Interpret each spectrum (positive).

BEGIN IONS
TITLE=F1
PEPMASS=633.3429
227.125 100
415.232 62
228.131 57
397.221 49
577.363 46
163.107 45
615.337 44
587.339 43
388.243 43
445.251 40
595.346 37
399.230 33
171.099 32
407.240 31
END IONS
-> Losses from the precursor: H2O to 615.337, CH2O2 to 587.339. RT 300 s.

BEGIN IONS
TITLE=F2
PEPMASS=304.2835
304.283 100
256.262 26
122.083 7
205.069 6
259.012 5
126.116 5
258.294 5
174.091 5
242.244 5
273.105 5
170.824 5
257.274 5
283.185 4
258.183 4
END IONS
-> Ion formula probably C17H38NO3+. RT 300 s.

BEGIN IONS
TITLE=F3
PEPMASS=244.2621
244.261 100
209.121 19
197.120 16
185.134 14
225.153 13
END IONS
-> Ion formula probably C15H34NO+. RT 300 s.

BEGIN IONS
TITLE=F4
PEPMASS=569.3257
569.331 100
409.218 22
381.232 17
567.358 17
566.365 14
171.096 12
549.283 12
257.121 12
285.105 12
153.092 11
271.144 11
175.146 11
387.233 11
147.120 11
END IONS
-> Ion formula probably C28H50NaO10+. Another ion of the same compound would help confirm this. RT 302 s.

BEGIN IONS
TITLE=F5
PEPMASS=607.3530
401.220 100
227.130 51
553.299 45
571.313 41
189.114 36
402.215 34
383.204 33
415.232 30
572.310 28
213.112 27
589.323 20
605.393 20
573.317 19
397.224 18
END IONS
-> Ion formula probably C29H52NO12+. What was isolated is the M+1 isotope of that ion. RT 302 s.

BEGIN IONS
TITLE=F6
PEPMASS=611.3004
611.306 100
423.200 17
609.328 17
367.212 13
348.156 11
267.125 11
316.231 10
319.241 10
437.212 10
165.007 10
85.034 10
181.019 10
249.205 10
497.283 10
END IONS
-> Ion formula probably C29H48NaO12+. Another ion of the same compound would help confirm this. RT 304 s.
Annotated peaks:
m/z 611.306 precursor
m/z 267.125 C14H19O5+
m/z 249.205 C13H29O4+

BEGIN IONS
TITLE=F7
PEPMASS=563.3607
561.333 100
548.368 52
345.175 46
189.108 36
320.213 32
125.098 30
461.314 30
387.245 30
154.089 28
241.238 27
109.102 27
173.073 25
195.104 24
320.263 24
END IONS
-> Fragments with one fitting formula: 125.098 C8H13O+, 109.102 C8H13+. RT 304 s.

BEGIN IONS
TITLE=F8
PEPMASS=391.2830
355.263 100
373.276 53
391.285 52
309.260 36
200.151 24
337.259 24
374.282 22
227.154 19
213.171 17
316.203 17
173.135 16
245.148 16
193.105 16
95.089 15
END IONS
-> Composition C24H39O4+; not identified further. RT 305 s.

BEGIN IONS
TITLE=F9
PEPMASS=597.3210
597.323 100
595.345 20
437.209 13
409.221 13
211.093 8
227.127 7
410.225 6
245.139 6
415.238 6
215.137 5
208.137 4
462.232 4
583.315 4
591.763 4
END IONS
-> Composition C29H50NaO11+; not identified further. Another ion of the same compound would help confirm this. RT 307 s.

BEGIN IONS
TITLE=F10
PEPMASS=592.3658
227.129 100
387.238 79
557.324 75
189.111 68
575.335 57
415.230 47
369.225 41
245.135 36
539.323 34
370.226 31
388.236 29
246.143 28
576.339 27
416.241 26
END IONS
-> Composition C29H54NO11+; not identified further. This scan alone may not settle the call. RT 307 s.
Annotated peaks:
m/z 539.323 C29H47O9+
m/z 415.230 C21H35O8+
m/z 388.236 C19H34NO7+
m/z 387.238 C20H35O7+
m/z 370.226 C19H32NO6+
m/z 369.225 C20H33O6+
m/z 245.135 C19H17+
m/z 227.129 C12H19O4+
m/z 189.111 C9H17O4+

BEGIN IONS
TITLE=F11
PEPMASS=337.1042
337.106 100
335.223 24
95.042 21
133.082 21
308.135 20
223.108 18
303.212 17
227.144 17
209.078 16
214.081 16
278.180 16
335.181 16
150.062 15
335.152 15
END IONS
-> Ion formula probably C18H18NaO5+. Another ion of the same compound would help confirm this. Much of the strong signal is not assigned to this ion. RT 309 s.

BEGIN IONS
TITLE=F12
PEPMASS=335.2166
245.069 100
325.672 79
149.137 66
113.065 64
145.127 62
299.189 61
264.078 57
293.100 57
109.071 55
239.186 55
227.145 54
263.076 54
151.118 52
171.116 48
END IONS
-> Ion formula probably C18H32NaO4+. Another ion of the same compound would help confirm this. Much of the strong signal is not assigned to this ion. RT 310 s.

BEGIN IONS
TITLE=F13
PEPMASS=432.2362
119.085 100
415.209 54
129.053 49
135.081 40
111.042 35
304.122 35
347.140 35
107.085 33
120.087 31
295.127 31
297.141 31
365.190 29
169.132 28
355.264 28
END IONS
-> Composition C24H34NO6+; not identified further. This scan alone may not settle the call. Much of the strong signal is not assigned to this ion. RT 311 s.

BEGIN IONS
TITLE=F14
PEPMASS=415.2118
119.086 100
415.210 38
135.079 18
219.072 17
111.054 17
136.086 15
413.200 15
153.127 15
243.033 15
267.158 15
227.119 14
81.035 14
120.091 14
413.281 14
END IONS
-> Ion formula probably C24H31O6+. This scan alone may not settle the call. Much of the strong signal is not assigned to this ion. RT 313 s.

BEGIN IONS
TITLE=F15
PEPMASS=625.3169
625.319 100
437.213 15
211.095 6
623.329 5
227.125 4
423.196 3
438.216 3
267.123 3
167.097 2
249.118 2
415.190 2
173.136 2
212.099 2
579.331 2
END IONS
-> Composition C30H50NaO12+; not identified further. Another ion of the same compound would help confirm this. RT 314 s.

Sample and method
MS platform: maXis
Run type: blank
Method: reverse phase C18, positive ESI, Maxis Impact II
Title: Lululemon clothes study
Keywords: clothes, beauty
